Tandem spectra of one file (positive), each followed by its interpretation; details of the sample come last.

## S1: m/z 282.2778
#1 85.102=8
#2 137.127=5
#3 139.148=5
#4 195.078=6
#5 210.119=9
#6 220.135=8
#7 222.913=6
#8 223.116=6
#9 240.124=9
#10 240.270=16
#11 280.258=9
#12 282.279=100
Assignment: Tentative composition C18H36NO+. Observed at 13.5 min.

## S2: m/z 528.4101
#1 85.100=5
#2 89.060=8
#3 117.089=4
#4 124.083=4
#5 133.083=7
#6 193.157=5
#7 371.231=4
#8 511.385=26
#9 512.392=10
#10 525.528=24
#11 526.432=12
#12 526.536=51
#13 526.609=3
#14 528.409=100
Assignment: Losses from the precursor: NH3 to 511.385. Small ions: 89.060 C4H9O2+, 85.100 C6H13+. Observed at 13.7 min.

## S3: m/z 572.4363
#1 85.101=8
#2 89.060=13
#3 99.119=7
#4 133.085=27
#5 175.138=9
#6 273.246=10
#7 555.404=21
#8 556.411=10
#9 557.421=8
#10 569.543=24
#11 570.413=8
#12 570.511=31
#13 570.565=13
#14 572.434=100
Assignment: Small ions: 89.060 C4H9O2+, 85.101 C6H13+. Observed at 13.5 min.

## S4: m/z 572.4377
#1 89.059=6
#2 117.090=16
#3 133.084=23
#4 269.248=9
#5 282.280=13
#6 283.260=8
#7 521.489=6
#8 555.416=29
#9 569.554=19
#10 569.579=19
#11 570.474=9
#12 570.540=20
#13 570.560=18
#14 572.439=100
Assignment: Small ions: 89.059 C4H9O2+. Observed at 13.5 min.

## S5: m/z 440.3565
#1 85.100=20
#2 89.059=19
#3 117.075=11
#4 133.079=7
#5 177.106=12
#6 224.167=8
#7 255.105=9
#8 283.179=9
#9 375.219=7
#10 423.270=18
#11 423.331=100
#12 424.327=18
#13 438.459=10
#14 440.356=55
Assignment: Losses from the precursor: NH3 to 423.331. Small ions: 89.059 C4H9O2+, 85.100 C6H13+. Observed at 13.9 min.

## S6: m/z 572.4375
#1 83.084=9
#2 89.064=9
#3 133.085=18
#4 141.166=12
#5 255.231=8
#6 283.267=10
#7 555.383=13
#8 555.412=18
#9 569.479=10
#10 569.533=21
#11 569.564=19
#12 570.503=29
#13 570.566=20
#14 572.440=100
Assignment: Losses from the precursor: NH3 to 555.412. Small ions: 83.084 C6H11+. Observed at 13.5 min.

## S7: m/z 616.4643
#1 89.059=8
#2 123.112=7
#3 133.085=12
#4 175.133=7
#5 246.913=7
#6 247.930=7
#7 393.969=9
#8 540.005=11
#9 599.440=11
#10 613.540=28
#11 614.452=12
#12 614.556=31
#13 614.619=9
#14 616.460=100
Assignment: Losses from the precursor: NH3 to 599.440. Small ions: 89.059 C4H9O2+. Observed at 13.8 min.

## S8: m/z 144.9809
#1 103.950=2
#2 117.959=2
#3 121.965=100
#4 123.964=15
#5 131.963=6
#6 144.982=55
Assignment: Reads as inorganic or metal-containing ion. Estimated probability 0.80. Observed at 13.6 min.

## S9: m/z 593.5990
#1 282.274=2
#2 283.265=2
#3 309.327=15 = C20H41N2+
#4 310.310=100 = C20H40NO+
#5 311.314=20
#6 312.319=2
#7 327.337=28 = C20H43N2O+
#8 328.341=8
#9 338.340=2
#10 590.553=6
#11 591.546=4
#12 593.597=46 = C38H77N2O2+ precursor
Assignment: [M+H]+ of C38H76N2O2; a weak lead is CCCCCCCCCCCCCCCCCC(=O)NCCNC(=O)CCCCCCCCCCCCCCCCC or something close to it. Estimated probability 0.52. Observed at 13.8 min.
Chance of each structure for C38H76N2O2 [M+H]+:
44% CCCCCCCCCCCCCCCCCC(=O)NCCNC(=O)CCCCCCCCCCCCCCCCC
56% not listed

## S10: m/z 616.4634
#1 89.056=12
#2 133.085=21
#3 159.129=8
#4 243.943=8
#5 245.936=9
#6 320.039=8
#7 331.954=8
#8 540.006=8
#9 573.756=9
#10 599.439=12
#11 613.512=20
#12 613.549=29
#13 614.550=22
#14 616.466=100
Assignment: Tentative composition C30H66NO11+. Observed at 13.8 min.

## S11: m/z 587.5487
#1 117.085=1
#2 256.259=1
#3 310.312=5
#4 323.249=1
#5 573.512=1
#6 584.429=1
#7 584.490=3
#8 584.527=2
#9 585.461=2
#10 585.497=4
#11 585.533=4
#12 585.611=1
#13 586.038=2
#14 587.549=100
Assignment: Composition C36H72N2NaO2+; not identified further. Another ion of the same compound would help confirm this. Observed at 13.7 min.

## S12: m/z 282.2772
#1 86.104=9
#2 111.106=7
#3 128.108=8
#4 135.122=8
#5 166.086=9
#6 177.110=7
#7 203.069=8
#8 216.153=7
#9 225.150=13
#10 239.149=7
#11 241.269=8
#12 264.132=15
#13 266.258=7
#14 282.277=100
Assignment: Composition C18H36NO+; not identified further. This scan alone may not settle the call. Observed at 13.6 min.

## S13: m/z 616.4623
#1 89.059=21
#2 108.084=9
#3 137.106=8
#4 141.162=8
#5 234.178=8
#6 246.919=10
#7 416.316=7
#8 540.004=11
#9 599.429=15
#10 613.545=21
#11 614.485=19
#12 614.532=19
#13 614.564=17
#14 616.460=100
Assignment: Small ions: 141.162 C10H21+, 89.059 C4H9O2+. Observed at 13.5 min.

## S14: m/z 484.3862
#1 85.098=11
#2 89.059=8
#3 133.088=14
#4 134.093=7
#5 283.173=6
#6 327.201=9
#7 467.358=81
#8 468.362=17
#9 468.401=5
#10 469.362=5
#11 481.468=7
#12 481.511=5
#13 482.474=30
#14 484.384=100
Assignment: Losses from the precursor: NH3 to 467.358. Small ions: 89.059 C4H9O2+. Observed at 13.9 min.

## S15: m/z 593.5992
#1 282.281=3
#2 283.262=6 = C18H35O2+
#3 309.326=19 = C20H41N2+
#4 310.311=100 = C20H40NO+
#5 311.314=21
#6 312.315=2
#7 327.337=22 = C20H43N2O+
#8 338.340=3
#9 590.429=2
#10 590.532=4
#11 590.561=4
#12 591.559=7
#13 593.599=74 = C38H77N2O2+ precursor
Assignment: [M+H]+ of C38H76N2O2; a weak lead is CCCCCCCCCCCCCCCCCC(=O)NCCNC(=O)CCCCCCCCCCCCCCCCC or something close to it. Estimated probability 0.52. Observed at 13.8 min.
Chance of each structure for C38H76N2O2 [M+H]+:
43% CCCCCCCCCCCCCCCCCC(=O)NCCNC(=O)CCCCCCCCCCCCCCCCC
57% not listed

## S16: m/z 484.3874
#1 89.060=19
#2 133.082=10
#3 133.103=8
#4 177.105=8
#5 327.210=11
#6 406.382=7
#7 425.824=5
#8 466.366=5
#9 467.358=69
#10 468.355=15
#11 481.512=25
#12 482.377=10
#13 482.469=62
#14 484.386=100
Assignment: Losses from the precursor: NH3 to 467.358. Small ions: 89.060 C4H9O2+. Observed at 13.9 min.

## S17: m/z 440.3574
#1 89.058=11 = C4H9O2+
#2 133.085=25 = C6H13O3+
#3 134.097=5
#4 177.032=4
#5 177.109=6
#6 221.136=6 = C10H21O5+
#7 283.177=5 = C12H27O7+ loss of C10H23N
#8 422.396=5
#9 423.330=100 = C22H47O7+ loss of NH3
#10 424.327=21 = C21H46NO7+ loss of CH4
#11 433.805=4
#12 438.345=8
#13 438.410=8
#14 440.357=70 = C22H50NO7+ precursor
Assignment: Tentative composition C22H50NO7+. The call may need more than this one scan. Estimated probability 0.70. Observed at 13.6 min.

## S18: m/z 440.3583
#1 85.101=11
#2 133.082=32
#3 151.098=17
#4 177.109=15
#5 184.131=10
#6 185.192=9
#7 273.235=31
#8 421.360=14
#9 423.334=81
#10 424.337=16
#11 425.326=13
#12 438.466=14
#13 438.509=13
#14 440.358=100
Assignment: Losses from the precursor: NH3 to 423.334. Small ions: 85.101 C6H13+. Observed at 13.9 min.

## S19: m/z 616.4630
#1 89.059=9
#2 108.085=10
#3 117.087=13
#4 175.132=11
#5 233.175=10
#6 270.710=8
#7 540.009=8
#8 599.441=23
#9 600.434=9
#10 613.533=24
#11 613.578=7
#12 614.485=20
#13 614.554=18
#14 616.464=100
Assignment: Small ions: 89.059 C4H9O2+. Observed at 13.5 min.

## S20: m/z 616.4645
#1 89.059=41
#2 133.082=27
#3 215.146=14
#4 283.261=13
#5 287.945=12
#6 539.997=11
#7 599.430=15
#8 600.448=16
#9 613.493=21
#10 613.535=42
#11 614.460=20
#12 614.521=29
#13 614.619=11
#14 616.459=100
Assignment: Small ions: 89.059 C4H9O2+. Observed at 13.7 min.

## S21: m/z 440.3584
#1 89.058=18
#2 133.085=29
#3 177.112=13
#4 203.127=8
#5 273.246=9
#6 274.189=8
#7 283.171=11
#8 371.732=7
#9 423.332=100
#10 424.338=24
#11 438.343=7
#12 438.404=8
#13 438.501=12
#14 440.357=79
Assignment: Losses from the precursor: NH3 to 423.332. Small ions: 89.058 C4H9O2+. Observed at 13.5 min.

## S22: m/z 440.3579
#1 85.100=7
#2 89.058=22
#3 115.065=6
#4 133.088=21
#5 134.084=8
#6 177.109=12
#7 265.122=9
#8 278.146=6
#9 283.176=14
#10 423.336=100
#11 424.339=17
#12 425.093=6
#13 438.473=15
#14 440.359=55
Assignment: Tentative composition C22H50NO7+. The call may need more than this one scan. Observed at 14.0 min.

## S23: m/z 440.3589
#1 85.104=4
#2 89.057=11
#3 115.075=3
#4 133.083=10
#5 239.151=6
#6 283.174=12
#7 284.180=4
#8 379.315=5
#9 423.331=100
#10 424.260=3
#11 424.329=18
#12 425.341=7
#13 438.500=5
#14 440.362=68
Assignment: Losses from the precursor: NH3 to 423.331. Observed at 13.5 min.

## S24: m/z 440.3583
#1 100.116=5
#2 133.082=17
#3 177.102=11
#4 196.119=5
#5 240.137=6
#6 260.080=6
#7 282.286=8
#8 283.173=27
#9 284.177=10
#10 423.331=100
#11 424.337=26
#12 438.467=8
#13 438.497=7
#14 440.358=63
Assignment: Losses from the precursor: NH3 to 423.331. Observed at 13.9 min.

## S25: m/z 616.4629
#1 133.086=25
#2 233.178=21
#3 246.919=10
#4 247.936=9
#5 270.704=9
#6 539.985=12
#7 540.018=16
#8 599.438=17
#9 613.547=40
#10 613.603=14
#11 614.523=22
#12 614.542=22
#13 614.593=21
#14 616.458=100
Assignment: Tentative composition C30H66NO11+. Observed at 13.7 min.

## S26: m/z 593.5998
#1 282.276=4
#2 283.263=5 = C18H35O2+
#3 309.324=21 = C20H41N2+
#4 310.310=100 = C20H40NO+
#5 311.314=27
#6 312.316=4
#7 327.337=30 = C20H43N2O+
#8 328.342=8
#9 329.340=2
#10 338.341=2
#11 590.534=6
#12 591.502=2
#13 591.553=6
#14 593.599=70 = C38H77N2O2+ precursor
Assignment: [M+H]+ of C38H76N2O2; a weak lead is CCCCCCCCCCCCCCCCCC(=O)NCCNC(=O)CCCCCCCCCCCCCCCCC or something close to it. Estimated probability 0.52. Observed at 13.8 min.
Chance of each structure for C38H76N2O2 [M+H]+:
43% CCCCCCCCCCCCCCCCCC(=O)NCCNC(=O)CCCCCCCCCCCCCCCCC
57% not listed

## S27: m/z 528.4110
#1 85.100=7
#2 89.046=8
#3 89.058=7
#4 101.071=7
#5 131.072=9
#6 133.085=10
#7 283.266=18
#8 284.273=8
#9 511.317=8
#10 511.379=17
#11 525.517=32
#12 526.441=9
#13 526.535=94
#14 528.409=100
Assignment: Small ions: 101.071 C4H9N2O+, 89.058 C4H9O2+, 85.100 C6H13+. Observed at 13.7 min.

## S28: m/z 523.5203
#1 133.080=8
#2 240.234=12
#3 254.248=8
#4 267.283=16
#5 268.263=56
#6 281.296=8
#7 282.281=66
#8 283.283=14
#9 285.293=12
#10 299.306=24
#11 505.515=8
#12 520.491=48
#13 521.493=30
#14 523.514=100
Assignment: Composition C33H67N2O2+; not identified further. This scan alone may not settle the call. Observed at 13.5 min.

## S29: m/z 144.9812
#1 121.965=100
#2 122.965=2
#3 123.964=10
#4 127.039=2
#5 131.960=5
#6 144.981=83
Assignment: Reads as inorganic or metal-containing ion. Estimated probability 0.80. Observed at 13.5 min.

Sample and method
Organism or sample type: Homo sapiens
MS platform: maXis
This injection: blank injection
Study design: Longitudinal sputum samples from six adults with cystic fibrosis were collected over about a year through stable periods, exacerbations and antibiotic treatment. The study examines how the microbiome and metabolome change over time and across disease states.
Run details: extract: ethyl acetate and methanol; clinical group: cystic fibrosis; method: Bruker maXis Impact II, C18 reversed-phase LC-MS/MS; material: sputum
Dataset: Longitudinal CF Sputum Samples
Tags: Cystic Fibrosis
MassIVE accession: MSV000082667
